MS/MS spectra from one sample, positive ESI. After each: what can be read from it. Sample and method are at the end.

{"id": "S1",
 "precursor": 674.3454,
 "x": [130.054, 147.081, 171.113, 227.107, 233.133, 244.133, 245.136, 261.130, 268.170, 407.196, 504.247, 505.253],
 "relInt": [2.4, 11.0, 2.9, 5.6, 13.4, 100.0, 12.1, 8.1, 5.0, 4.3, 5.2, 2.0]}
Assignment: Ion C32H48N7O9+, likely [M+H]+ of C32H47N7O9; structure open. A better scan would help confirm this. Elutes at 2.3 min.
Annotated peaks: 233.133 = C18H17+; 147.081 = C10H11O+
Chance of each structure for C32H47N7O9 [M+H]+: CC(N)C(=O)NC(C(=O)N1CCCC1C(=O)NC(Cc1ccc(O)cc1)C(=O)N1CCCC1C(=O)NC(CCC(N)=O)C(=O)O)C(C)C 0.37; other 0.63

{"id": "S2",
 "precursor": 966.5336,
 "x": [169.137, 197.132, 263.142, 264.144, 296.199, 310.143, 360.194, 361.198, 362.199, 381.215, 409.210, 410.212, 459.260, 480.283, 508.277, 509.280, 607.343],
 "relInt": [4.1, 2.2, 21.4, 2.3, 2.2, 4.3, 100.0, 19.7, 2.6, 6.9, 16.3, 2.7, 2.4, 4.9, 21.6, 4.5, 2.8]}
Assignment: Ion formula probably C48H72N9O12+. A better scan would help confirm this. Elutes at 4.2 min.

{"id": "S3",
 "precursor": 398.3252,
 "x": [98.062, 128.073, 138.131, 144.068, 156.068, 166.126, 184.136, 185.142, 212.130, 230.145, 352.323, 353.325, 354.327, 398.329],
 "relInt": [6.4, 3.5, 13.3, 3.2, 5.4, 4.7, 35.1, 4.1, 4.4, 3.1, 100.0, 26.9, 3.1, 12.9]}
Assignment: Ion formula probably C23H44NO4+. Elutes at 7.2 min.
Annotated peaks: 398.329 = precursor; 352.323 = C22H42NO2+; 212.130 = C11H18NO3+; 184.136 = C10H18NO2+; 156.068 = C7H10NO3+; 98.062 = C5H8NO+

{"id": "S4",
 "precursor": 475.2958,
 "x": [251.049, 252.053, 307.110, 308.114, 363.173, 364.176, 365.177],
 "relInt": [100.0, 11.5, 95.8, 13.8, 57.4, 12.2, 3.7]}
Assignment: Ion C28H44O4P+, likely [M+H]+ of C28H43O4P; structure open. Likely class: Organic phosphoric acids and derivatives. Elutes at 9.1 min.
Annotated peaks: 363.173 = C20H28O4P+; 307.110 = C16H20O4P+
Chance of each structure for C28H43O4P [M+H]+: bis(2,4-ditert-butylphenyl) hydrogen phosphate, CC(C)(C)c1ccc(OP(=O)(O)Oc2ccc(C(C)(C)C)cc2C(C)(C)C)c(C(C)(C)C)c1 0.30; bis(2,6-ditert-butylphenyl) hydrogen phosphate, CC(C)(C)c1cccc(C(C)(C)C)c1OP(=O)(O)Oc1c(C(C)(C)C)cccc1C(C)(C)C 0.07; CC(C)(C)CC(C)(C)c1ccc(OP(=O)(O)Oc2ccc(C(C)(C)CC(C)(C)C)cc2)cc1 0.04; bis(3,5-ditert-butylphenyl) hydrogen phosphate, CC(C)(C)c1cc(OP(=O)(O)Oc2cc(C(C)(C)C)cc(C(C)(C)C)c2)cc(C(C)(C)C)c1 0.03; other 0.56

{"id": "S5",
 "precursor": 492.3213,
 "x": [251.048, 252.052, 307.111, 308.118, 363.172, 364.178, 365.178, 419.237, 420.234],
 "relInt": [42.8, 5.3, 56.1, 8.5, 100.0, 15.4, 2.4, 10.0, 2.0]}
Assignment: [M+NH4]+ of C28H43O4P; best candidate, uncertain: bis(2,4-ditert-butylphenyl) hydrogen phosphate, CC(C)(C)c1ccc(OP(=O)(O)Oc2ccc(C(C)(C)C)cc2C(C)(C)C)c(C(C)(C)C)c1. Likely class: Organic phosphoric acids and derivatives. Elutes at 9.2 min.
Annotated peaks: 419.237 = C24H36O4P+; 363.172 = C20H28O4P+; 307.111 = C16H20O4P+
Chance of each structure for C28H43O4P [M+NH4]+: bis(2,4-ditert-butylphenyl) hydrogen phosphate, CC(C)(C)c1ccc(OP(=O)(O)Oc2ccc(C(C)(C)C)cc2C(C)(C)C)c(C(C)(C)C)c1 0.64; bis(2,6-ditert-butylphenyl) hydrogen phosphate, CC(C)(C)c1cccc(C(C)(C)C)c1OP(=O)(O)Oc1c(C(C)(C)C)cccc1C(C)(C)C 0.04; bis(3,5-ditert-butylphenyl) hydrogen phosphate, CC(C)(C)c1cc(OP(=O)(O)Oc2cc(C(C)(C)C)cc(C(C)(C)C)c2)cc(C(C)(C)C)c1 0.03; other 0.29

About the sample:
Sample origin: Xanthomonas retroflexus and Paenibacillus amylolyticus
Acquired on: microTOF LC
Study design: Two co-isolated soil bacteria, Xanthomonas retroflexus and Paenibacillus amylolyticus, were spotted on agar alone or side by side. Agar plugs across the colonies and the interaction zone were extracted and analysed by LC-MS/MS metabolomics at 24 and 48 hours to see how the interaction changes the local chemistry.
This injection: time: 24 h; treatment: co-culture interaction zone; extract: pooled methanol, butanol and ethyl acetate; medium: 50% tryptic soy agar
Data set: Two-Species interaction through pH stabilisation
Tags: Metabolomics, Bacteria
MassIVE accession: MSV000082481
